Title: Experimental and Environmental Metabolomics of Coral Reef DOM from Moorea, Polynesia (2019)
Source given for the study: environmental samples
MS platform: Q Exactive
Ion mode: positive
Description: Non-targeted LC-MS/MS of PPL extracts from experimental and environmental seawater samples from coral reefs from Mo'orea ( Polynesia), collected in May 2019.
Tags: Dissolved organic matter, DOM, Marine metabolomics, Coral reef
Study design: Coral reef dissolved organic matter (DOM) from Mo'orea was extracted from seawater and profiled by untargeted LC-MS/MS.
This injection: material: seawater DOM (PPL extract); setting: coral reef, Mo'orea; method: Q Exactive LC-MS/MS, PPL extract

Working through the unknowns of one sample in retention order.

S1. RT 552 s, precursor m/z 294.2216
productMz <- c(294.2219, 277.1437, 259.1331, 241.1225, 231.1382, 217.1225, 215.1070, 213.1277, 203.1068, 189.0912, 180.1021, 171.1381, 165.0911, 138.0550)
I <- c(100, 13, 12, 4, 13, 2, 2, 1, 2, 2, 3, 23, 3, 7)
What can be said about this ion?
Not annotated.

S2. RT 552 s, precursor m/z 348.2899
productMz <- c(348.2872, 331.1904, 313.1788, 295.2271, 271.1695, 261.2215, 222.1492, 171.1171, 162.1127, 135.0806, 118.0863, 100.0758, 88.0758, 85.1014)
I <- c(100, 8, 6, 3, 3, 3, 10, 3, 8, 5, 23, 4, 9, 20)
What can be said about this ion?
Tentative formulas, best first: C22H38NO2+ (68% of fragment height). Small ions: 135.0806 C9H11O+, 118.0863 C5H12NO2+, 100.0758 C5H10NO+, 88.0758 C4H10NO+, 85.1014 C6H13+.

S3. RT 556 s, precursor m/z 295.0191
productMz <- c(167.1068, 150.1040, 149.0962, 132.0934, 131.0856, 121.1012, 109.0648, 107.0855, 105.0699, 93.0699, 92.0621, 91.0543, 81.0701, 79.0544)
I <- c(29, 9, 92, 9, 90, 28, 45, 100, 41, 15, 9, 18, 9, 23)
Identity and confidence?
Small ions: 93.0699 C7H9+, 91.0543 C7H7+, 81.0701 C6H9+, 79.0544 C6H7+.

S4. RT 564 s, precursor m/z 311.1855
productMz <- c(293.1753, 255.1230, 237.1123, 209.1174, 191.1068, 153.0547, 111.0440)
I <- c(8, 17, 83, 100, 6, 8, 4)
ion <- c("C17H25O4+ loss of H2O", "C13H19O5+ loss of C4H8", "C13H17O4+ loss of C4H10O", "C12H17O3+", "C12H15O2+", "C8H9O3+", "C6H7O2+")
What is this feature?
C17H27O5+; most likely C17H26O5 as [M+H]+. No structure assigned.

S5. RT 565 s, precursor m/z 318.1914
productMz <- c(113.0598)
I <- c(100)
ion <- c("C6H9O2+")
Best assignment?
C15H28NO6+; most likely C15H24O6 as [M+NH4]+. No structure assigned. A better scan would help confirm this.

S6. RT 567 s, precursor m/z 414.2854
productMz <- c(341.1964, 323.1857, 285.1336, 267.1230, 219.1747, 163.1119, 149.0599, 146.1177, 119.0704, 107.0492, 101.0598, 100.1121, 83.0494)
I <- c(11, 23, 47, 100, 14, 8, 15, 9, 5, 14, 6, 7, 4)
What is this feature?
Ion formula C22H40NO6+; adduct and structure open. Some main peaks are unassigned, so the spectrum may be mixed.

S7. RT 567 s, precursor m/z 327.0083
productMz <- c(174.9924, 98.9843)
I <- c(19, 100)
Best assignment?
Best ion formula, uncertain: C9H19Cl3O4P+.
Ranked candidates for C9H18Cl3O4P [M+H]+: Tris(2-chloropropyl) phosphate, CC(Cl)COP(=O)(OCC(C)Cl)OCC(C)Cl (39%) | Tris(1-chloro-2-propyl)phosphate, CC(CCl)OP(=O)(OC(C)CCl)OC(C)CCl (17%) | bis(1-chloropropan-2-yl) 2-chloropropyl phosphate, CC(Cl)COP(=O)(OC(C)CCl)OC(C)CCl (6%) | 1-chloropropan-2-yl bis(2-chloropropyl) phosphate, CC(Cl)COP(=O)(OCC(C)Cl)OC(C)CCl (4%) | Tris(3-chloropropyl) phosphate, O=P(OCCCCl)(OCCCCl)OCCCCl (4%) | none of these (30%)

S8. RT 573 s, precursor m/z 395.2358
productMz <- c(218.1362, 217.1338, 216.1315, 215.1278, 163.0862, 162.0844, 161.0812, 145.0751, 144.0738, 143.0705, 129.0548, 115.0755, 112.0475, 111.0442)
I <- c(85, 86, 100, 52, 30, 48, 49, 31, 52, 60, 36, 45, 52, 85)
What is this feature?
Small ions: 161.0812 C7H13O4+, 143.0705 C7H11O3+, 129.0548 C6H9O3+, 115.0755 C6H11O2+, 111.0442 C6H7O2+.

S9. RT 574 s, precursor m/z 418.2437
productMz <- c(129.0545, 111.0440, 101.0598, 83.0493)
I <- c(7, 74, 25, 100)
ion <- c("C6H9O3+", "C6H7O2+", "C5H9O2+", "C5H7O+")
Best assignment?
[M+NH4]+ of C20H32O8, probably (AA-BD)2 cylic, O=C1CCCCC(=O)OCCCCOC(=O)CCCCC(=O)OCCCCO1.
Ranked candidates for C20H32O8 [M+NH4]+: (AA-BD)2 cylic, O=C1CCCCC(=O)OCCCCOC(=O)CCCCC(=O)OCCCCO1 (74%) | none of these (26%)

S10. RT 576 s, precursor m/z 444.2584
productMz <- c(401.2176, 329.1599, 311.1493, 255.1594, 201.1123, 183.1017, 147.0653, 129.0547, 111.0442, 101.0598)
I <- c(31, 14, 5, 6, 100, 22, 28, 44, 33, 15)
ion <- c(NA, NA, NA, "C14H23O4+", "C10H17O4+", "C10H15O3+", "C6H11O4+", "C6H9O3+", "C6H7O2+", "C5H9O2+")
Which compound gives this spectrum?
Best ion formula, uncertain: C20H39NNaO8+. This ion alone may not settle the call.

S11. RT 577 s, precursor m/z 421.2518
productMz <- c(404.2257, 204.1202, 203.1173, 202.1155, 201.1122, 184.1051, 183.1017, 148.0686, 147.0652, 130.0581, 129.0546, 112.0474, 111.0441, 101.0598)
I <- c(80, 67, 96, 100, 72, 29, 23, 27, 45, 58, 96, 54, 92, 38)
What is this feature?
Probably not a sample metabolite as such: magnesium adduct ion, MgC18H39NO8+.

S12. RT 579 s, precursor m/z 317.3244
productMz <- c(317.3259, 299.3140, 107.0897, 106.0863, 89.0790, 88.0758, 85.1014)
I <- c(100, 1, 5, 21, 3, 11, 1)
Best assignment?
Best ion formula, uncertain: C19H42NO2+. The selected precursor is its M+1 isotope peak.

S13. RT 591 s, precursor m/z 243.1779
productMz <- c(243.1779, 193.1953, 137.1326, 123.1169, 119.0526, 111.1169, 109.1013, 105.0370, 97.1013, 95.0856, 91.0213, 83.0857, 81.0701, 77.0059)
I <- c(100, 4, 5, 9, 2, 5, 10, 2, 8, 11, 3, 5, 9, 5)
ion <- c("C14H27OS+ (precursor)", "C14H25+ loss of H2OS", "C10H17+", "C9H15+", "C5H11OS+", "C8H15+", "C8H13+", "C4H9OS+", "C7H13+", "C7H11+", "C3H7OS+", "C6H11+", "C6H9+", "C2H5OS+")
What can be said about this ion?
C14H27OS+; most likely C14H26OS as [M+H]+. No structure assigned.

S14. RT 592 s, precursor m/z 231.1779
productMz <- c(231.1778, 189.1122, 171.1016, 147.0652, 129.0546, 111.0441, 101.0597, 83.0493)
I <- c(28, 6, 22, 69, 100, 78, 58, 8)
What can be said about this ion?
Ion formula C13H27OS+; adduct and structure open. A better scan would help confirm this. Some main peaks are unassigned, so the spectrum may be mixed.

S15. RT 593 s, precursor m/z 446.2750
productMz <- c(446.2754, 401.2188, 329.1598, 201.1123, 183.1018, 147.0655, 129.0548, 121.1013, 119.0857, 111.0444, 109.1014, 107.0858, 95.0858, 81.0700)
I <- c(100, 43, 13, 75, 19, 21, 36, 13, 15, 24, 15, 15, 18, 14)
ion <- c("C22H40NO8+ (precursor)", NA, "C16H25O7+", "C10H17O4+", "C10H15O3+", "C6H11O4+", "C6H9O3+", "C9H13+", "C9H11+", "C6H7O2+", "C8H13+", "C8H11+", "C7H11+", "C6H9+")
Which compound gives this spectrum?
C22H40NO8+; most likely C22H36O8 as [M+NH4]+. No structure assigned.

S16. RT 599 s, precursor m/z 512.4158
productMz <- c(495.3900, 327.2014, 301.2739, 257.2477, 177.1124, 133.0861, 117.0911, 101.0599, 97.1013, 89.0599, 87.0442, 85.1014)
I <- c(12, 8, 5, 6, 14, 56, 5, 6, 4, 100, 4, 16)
ion <- c("C26H55O8+ loss of NH3", "C14H31O8+", NA, "C16H33O2+", "C8H17O4+", "C6H13O3+", "C6H13O2+", "C5H9O2+", "C7H13+", "C4H9O2+", "C4H7O2+", "C6H13+")
Identity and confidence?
[M+NH4]+ of C26H54O8; a weak lead is Dodecylheptaglycol, CCCCCCCCCCCCOCCOCCOCCOCCOCCOCCOCCO or something close to it. Class: Organooxygen compounds.
Ranked candidates for C26H54O8 [M+NH4]+: Dodecylheptaglycol, CCCCCCCCCCCCOCCOCCOCCOCCOCCOCCOCCO (70%) | none of these (30%)

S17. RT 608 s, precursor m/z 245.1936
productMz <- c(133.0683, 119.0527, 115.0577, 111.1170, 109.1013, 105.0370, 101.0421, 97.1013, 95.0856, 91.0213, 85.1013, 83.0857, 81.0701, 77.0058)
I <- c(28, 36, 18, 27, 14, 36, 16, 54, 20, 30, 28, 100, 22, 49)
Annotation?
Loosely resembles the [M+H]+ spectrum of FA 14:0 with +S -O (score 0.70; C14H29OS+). Tentative formulas, best first: C14H29OS+ (100% of fragment height). Top candidate: [M+H]+ of C14H28OS. If C14H29OS+: main product ions: 133.0683 C6H13OS+, 119.0527 C5H11OS+, 115.0577 C6H11S+, 111.1170 C8H15+, 109.1013 C8H13+, 105.0370 C4H9OS+, 101.0421 C5H9S+, 97.1013 C7H13+, 95.0856 C7H11+, 91.0213 C3H7OS+, 85.1013 C6H13+, 83.0857 C6H11+, 81.0701 C6H9+, 77.0058 C2H5OS+.

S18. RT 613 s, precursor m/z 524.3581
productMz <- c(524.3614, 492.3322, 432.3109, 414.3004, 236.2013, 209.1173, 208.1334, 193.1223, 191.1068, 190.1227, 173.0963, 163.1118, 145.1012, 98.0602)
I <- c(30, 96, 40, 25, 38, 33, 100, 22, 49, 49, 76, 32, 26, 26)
ion <- c("C29H50NO7+ (precursor)", "C28H46NO6+ loss of CH4O", "C26H42NO4+ loss of C3H8O3", "C26H40NO3+", "C15H26NO+", "C12H17O3+", "C12H18NO2+", "C12H17O2+", "C12H15O2+", "C12H16NO+", "C12H13O+", "C11H15O+", "C11H13+", "C5H8NO+")
Identity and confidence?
C29H50NO7+; most likely C29H49NO7 as [M+H]+. No structure assigned.

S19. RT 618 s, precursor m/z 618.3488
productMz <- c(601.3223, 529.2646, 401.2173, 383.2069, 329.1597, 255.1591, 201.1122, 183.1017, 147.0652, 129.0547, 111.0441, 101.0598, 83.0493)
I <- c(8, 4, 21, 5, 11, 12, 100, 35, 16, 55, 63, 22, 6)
ion <- c("C30H49O12+ loss of NH3", "C26H41O11+ loss of C4H11NO", "C20H33O8+", "C20H31O7+", "C16H25O7+", "C14H23O4+", "C10H17O4+", "C10H15O3+", "C6H11O4+", "C6H9O3+", "C6H7O2+", "C5H9O2+", "C5H7O+")
What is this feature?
[M+NH4]+ of C30H48O12, probably (AA-BD)3 cyclic, O=C1CCCCC(=O)OCCCCOC(=O)CCCCC(=O)OCCCCOC(=O)CCCCC(=O)OCCCCO1. Class: Carboxylic acids and derivatives.
Ranked candidates for C30H48O12 [M+NH4]+: (AA-BD)3 cyclic, O=C1CCCCC(=O)OCCCCOC(=O)CCCCC(=O)OCCCCOC(=O)CCCCC(=O)OCCCCO1 (82%) | none of these (18%)

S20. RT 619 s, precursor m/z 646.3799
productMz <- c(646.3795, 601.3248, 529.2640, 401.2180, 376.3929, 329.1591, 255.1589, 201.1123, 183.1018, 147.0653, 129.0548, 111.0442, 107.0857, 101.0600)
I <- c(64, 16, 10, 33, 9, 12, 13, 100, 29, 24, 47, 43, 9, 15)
ion <- c("C32H56NO12+ (precursor)", NA, "C26H41O11+", "C20H33O8+", NA, "C16H25O7+", "C14H23O4+", "C10H17O4+", "C10H15O3+", "C6H11O4+", "C6H9O3+", "C6H7O2+", "C8H11+", "C5H9O2+")
What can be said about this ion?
C32H56NO12+; most likely C32H52O12 as [M+NH4]+. No structure assigned.

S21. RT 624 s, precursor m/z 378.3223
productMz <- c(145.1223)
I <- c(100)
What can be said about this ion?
Tentative formulas, best first: C20H44NO5+ (100% of fragment height). Small ions: 145.1223 C8H17O2+.

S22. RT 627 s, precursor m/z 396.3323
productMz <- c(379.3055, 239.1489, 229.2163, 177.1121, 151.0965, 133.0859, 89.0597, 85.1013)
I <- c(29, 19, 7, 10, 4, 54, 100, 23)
ion <- c("C20H43O6+ loss of NH3", "C10H23O6+", NA, "C8H17O4+", "C6H15O4+", "C6H13O3+", "C4H9O2+", "C6H13+")
Identity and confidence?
[M+NH4]+ of C20H42O6; a weak lead is 2-[2-[2-[2-(2-decoxyethoxy)ethoxy]ethoxy]ethoxy]ethanol, CCCCCCCCCCOCCOCCOCCOCCOCCO or something close to it. Class: Organooxygen compounds.
Ranked candidates for C20H42O6 [M+NH4]+: 2-[2-[2-[2-(2-decoxyethoxy)ethoxy]ethoxy]ethoxy]ethanol, CCCCCCCCCCOCCOCCOCCOCCOCCO (51%) | CCCCC(C)CCCCOCCOCCOCCOCCOCCO (6%) | CCCCCCC(C)CCOCCOCCOCCOCCOCCO (5%) | CC(C)CCCCCCCOCCOCCOCCOCCOCCO (4%) | CCCCCC(C)CCCOCCOCCOCCOCCOCCO (4%) | none of these (30%)

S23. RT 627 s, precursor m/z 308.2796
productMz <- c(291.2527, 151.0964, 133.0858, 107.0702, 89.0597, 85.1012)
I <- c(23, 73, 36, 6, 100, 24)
ion <- c("C16H35O4+ loss of NH3", "C6H15O4+", NA, "C4H11O3+", NA, "C6H13+")
Best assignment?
[M+NH4]+ of C16H34O4; a weak lead is 2-[2-(2-decoxyethoxy)ethoxy]ethanol, CCCCCCCCCCOCCOCCOCCO or something close to it. Class: Organooxygen compounds.
Ranked candidates for C16H34O4 [M+NH4]+: 2-[2-(2-decoxyethoxy)ethoxy]ethanol, CCCCCCCCCCOCCOCCOCCO (56%) | 2-[2-[2-(8-methylnonoxy)ethoxy]ethoxy]ethanol, CC(C)CCCCCCCOCCOCCOCCO (11%) | none of these (33%)

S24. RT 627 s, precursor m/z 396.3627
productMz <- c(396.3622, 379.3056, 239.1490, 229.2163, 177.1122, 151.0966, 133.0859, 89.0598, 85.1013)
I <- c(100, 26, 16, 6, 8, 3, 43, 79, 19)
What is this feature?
Small ions: 133.0859 C6H13O3+, 89.0598 C4H9O2+, 85.1013 C6H13+.

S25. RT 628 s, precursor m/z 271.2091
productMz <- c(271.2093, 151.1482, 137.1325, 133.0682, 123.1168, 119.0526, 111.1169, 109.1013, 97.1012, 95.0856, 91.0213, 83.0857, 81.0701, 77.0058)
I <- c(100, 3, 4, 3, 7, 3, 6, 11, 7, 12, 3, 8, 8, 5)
ion <- c("C16H31OS+ (precursor)", "C11H19+", "C10H17+", "C6H13OS+", "C9H15+", "C5H11OS+", "C8H15+", "C8H13+", "C7H13+", "C7H11+", "C3H7OS+", "C6H11+", "C6H9+", "C2H5OS+")
Which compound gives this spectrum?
C16H31OS+; most likely C16H30OS as [M+H]+. No structure assigned.

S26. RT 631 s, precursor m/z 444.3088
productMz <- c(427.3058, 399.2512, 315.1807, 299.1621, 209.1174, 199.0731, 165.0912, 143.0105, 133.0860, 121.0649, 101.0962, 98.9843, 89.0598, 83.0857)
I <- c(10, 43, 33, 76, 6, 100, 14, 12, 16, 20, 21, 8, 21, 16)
ion <- c(NA, "C18H40O7P+ loss of C2H7N", NA, "C12H28O6P+", "C12H17O3+", "C6H16O5P+", "C10H13O2+", "C2H8O5P+", "C6H13O3+", "C8H9O+", "C6H13O+", "H4O4P+", "C4H9O2+", "C6H11+")
Which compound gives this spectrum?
Best ion formula, uncertain: C20H47NO7P+. A better scan would help confirm this.

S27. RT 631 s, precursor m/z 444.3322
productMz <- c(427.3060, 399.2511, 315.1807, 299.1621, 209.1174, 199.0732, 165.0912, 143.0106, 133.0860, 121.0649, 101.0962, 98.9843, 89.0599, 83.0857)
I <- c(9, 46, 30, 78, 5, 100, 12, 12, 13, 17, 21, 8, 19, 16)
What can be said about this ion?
C24H46NO6+; most likely C24H42O6 as [M+NH4]+. No structure assigned. Some main peaks are unassigned, so the spectrum may be mixed.

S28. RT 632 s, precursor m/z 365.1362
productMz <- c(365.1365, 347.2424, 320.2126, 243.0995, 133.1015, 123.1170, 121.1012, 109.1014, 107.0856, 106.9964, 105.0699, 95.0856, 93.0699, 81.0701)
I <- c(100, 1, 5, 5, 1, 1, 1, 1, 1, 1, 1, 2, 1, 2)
ion <- c("C20H22NaO5+ (precursor)", NA, NA, "C13H16NaO3+", "C10H13+", "C9H15+", "C9H13+", "C8H13+", "C8H11+", NA, "C8H9+", "C7H11+", "C7H9+", "C6H9+")
Best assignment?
C20H22NaO5+; most likely C20H22O5 as [M+Na]+. No structure assigned.

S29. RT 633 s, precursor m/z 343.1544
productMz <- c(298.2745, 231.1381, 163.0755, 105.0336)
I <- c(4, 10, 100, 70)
ion <- c(NA, "C15H19O2+", "C10H11O2+", "C7H5O+")
What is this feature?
Tentatively Di(propylene glycol) dibenzoate, CC(COCC(C)OC(=O)c1ccccc1)OC(=O)c1ccccc1 (C20H22O5, [M+H]+). Class: Benzene and substituted derivatives.
Ranked candidates for C20H22O5 [M+H]+: Di(propylene glycol) dibenzoate, CC(COCC(C)OC(=O)c1ccccc1)OC(=O)c1ccccc1 (51%) | 2-(2-benzoyloxypropoxy)propyl benzoate, CC(COC(=O)c1ccccc1)OCC(C)OC(=O)c1ccccc1 (22%) | 3-(3-benzoyloxypropoxy)propyl benzoate, O=C(OCCCOCCCOC(=O)c1ccccc1)c1ccccc1 (12%) | 2-(1-benzoyloxypropan-2-yloxy)propyl benzoate, CC(COC(=O)c1ccccc1)OC(C)COC(=O)c1ccccc1 (6%) | none of these (9%)
